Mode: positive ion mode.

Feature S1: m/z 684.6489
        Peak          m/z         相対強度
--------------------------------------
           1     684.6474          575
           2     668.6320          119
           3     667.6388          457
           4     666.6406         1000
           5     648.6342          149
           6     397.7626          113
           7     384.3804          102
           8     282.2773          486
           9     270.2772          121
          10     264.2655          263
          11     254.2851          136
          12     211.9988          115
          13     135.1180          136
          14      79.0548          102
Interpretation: Precursor loses H2O to 666.6406. Fragments with one fitting formula: 135.1180 C10H15+, 79.0548 C6H7+. RT 8.9 min.

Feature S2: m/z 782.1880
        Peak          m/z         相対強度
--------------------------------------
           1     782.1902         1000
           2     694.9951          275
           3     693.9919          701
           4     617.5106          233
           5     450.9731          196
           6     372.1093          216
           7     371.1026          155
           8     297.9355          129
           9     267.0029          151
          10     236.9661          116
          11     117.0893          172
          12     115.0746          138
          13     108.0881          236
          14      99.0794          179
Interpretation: Unassigned. RT 9.0 min.

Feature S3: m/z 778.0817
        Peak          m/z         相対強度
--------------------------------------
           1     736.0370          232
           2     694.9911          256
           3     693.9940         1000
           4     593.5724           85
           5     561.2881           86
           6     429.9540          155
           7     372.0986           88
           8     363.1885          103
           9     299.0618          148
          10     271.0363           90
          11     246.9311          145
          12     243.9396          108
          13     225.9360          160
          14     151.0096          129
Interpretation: Precursor loses C3H6 to 736.0370. RT 9.1 min.

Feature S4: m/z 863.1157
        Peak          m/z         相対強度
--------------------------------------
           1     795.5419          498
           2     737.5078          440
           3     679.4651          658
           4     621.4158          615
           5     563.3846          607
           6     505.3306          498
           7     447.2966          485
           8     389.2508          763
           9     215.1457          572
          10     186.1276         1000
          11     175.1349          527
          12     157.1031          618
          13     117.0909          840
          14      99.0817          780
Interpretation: Fragments with one fitting formula: 157.1031 C12H13+, 99.0817 C6H11O+. RT 9.1 min.

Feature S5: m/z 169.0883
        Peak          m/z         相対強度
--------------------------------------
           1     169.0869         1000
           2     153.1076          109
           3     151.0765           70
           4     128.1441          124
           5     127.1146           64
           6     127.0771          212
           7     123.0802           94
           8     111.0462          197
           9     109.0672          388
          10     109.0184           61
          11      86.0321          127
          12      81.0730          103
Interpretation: Precursor loses H2O to 151.0765, C2H2O to 127.0771, C2H4O2 to 109.0672. Fragments with one fitting formula: 127.0771 C7H11O2+. RT 9.2 min.

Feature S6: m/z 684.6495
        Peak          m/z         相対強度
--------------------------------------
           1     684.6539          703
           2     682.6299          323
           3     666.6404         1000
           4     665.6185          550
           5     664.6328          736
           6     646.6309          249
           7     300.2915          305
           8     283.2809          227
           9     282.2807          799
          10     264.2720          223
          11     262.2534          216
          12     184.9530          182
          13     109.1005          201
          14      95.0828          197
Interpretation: Tentatively the lipid Cer 42:0;O4 (C42H85NO5, [M+H]+). RT 9.3 min.

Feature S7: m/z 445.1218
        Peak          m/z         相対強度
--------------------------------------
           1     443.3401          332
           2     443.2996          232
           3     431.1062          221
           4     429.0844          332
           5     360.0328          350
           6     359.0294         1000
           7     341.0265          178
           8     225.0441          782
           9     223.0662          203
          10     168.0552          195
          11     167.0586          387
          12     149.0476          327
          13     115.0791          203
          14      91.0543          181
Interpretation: Fragments with one fitting formula: 91.0543 C7H7+. Possible markers: 91.0543 (benzyl or tropylium). RT 9.5 min.

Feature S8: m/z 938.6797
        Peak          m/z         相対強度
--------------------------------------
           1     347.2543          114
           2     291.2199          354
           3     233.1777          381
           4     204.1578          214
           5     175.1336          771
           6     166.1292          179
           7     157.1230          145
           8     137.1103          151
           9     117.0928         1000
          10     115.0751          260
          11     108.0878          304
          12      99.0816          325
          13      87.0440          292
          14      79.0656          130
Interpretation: Fragments with one fitting formula: 117.0928 C6H13O2+, 99.0816 C6H11O+, 87.0440 C4H7O2+. RT 9.8 min.

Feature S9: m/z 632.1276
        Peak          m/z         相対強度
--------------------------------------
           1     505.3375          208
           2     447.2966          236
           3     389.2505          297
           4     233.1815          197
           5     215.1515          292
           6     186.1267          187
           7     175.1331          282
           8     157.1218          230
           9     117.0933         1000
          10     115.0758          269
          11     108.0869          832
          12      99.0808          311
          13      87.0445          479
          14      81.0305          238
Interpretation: Fragments with one fitting formula: 87.0445 C4H7O2+. RT 9.9 min.

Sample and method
Source: Homo sapiens
MS platform: maXis
This injection: clinical group: rotavirus vaccine responder; recent antibiotic use: <1 month; material: stool; extract: ethanol extraction
Data set: CMI - UVA Fecal Metabolomics 10.11.2018
